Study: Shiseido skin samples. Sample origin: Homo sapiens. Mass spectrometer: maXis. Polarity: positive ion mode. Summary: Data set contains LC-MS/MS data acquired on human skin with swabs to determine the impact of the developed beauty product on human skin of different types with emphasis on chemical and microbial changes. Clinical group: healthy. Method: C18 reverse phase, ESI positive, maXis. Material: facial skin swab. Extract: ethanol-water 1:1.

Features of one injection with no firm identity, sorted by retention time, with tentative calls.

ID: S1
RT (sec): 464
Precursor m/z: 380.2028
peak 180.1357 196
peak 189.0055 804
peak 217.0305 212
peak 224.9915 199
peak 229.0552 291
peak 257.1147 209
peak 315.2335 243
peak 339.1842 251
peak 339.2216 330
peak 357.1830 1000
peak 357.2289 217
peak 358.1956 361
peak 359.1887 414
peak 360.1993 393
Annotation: Neutral losses: HF to 360.1993. No confident formula. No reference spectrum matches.

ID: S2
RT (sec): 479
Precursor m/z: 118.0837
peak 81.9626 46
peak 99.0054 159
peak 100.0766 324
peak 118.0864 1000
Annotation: Tentative composition C5H12NO2+. (p = 0.86).
Peak formulas, by exact mass: 100.0766 = C5H10NO+ | 118.0864 = C5H12NO2+ precursor

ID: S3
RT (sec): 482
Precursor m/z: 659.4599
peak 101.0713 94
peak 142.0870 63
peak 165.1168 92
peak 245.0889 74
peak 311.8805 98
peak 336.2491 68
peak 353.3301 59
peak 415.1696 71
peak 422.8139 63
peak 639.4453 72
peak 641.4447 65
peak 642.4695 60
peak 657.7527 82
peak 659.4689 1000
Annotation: Neutral losses: H2O to 641.4447. Low-mass fragments fit 101.0713 C4H9N2O+. No confident formula. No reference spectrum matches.
